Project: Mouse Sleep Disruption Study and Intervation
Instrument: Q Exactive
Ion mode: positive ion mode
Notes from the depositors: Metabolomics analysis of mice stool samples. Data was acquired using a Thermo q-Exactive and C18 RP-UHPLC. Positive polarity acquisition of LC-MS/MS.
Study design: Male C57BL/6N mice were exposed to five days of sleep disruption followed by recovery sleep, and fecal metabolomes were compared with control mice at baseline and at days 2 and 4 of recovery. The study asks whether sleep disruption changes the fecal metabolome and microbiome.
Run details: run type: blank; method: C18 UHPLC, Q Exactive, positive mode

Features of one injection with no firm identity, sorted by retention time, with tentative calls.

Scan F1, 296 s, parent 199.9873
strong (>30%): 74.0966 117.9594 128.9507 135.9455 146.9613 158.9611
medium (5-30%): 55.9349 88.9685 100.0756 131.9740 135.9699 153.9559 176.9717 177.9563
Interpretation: Reads as inorganic or metal-containing ion.

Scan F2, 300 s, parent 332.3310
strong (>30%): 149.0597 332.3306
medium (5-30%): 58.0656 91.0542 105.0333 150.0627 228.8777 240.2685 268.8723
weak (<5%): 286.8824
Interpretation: Composition C23H42N+; not identified further. Some main peaks are unassigned, so the spectrum may be mixed.

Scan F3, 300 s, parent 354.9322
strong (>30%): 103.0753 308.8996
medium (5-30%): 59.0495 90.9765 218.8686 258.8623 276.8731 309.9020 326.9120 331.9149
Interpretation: Reads as inorganic or metal-containing ion.

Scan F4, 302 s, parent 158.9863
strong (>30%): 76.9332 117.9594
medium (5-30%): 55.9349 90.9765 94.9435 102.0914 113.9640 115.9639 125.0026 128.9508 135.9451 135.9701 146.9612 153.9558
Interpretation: Reads as inorganic or metal-containing ion.

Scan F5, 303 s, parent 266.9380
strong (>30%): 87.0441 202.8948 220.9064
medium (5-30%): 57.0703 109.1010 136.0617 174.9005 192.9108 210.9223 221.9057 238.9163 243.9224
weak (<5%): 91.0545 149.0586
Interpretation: Reads as inorganic or metal-containing ion.

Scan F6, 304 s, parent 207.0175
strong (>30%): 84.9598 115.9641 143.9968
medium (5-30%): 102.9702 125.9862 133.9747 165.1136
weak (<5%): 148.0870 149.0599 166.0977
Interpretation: Reads as inorganic or metal-containing ion.

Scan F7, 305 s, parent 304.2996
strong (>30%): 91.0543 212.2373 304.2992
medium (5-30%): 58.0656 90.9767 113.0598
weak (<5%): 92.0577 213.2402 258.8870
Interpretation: [M]+ of C21H38N; probably Benzododecinium, CCCCCCCCCCCC[N+](C)(C)Cc1ccccc1 or a near isomer. Likely class: Benzene and substituted derivatives.
Chance of each structure for C21H38N [M]+: Benzododecinium, CCCCCCCCCCCC[N+](C)(C)Cc1ccccc1 0.82; none of these 0.18
Assigned peaks: 304.2992: C21H38N+ (precursor); 212.2373: C14H30N+ (loss of C7H8); 91.0543: C7H7+; 58.0656: C3H8N+

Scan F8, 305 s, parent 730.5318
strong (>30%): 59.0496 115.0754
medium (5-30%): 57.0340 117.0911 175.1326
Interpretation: Tentative composition C36H76NO13+.
Chance of each structure for C36H72O13 [M+NH4]+: CC(O)COC(C)COC(C)COC(C)COC(C)COC(C)COC(C)COC(C)COC(C)COC(C)COC(C)COCC1CO1 (in silico) 0.12; none of these 0.88
Assigned peaks: 175.1326: C9H19O3+; 117.0911: C6H13O2+; 115.0754: C6H11O2+; 59.0496: C3H7O+; 57.0340: C3H5O+

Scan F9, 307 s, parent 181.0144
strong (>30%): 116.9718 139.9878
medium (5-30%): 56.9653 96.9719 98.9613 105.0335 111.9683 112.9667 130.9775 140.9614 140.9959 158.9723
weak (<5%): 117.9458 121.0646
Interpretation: Reads as inorganic or metal-containing ion.

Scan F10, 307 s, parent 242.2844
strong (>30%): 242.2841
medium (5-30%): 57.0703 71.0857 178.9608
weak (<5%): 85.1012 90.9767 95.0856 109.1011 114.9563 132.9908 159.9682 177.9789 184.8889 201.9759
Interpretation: Composition C16H36N+; not identified further.

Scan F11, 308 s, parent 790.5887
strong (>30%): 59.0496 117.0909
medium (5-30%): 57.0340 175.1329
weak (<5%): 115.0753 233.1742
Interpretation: Likely CC(O)COC(C)COC(C)COC(C)COC(C)COC(C)COC(C)COC(C)COC(C)COC(C)COC(C)COC(C)COC(C)CO (C39H80O14, [M+NH4]+). Likely class: Organooxygen compounds.
Chance of each structure for C39H80O14 [M+NH4]+: CC(O)COC(C)COC(C)COC(C)COC(C)COC(C)COC(C)COC(C)COC(C)COC(C)COC(C)COC(C)COC(C)CO 0.77; none of these 0.23
Assigned peaks: 233.1742: C12H25O4+; 175.1329: C9H19O3+; 117.0909: C6H13O2+; 115.0753: C6H11O2+; 59.0496: C3H7O+; 57.0340: C3H5O+

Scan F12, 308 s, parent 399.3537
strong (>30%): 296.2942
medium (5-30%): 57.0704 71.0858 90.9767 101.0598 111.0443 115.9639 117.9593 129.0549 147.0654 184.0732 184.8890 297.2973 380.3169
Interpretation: Not annotated.

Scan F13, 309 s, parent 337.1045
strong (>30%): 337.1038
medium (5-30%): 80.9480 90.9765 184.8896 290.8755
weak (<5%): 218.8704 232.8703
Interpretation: Tentative composition C18H18NaO5+. This scan alone may not settle the call.

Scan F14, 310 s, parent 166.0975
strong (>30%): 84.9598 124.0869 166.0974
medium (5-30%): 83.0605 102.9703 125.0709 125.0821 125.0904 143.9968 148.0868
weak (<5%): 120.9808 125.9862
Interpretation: Tentative composition C8H12N3O+.
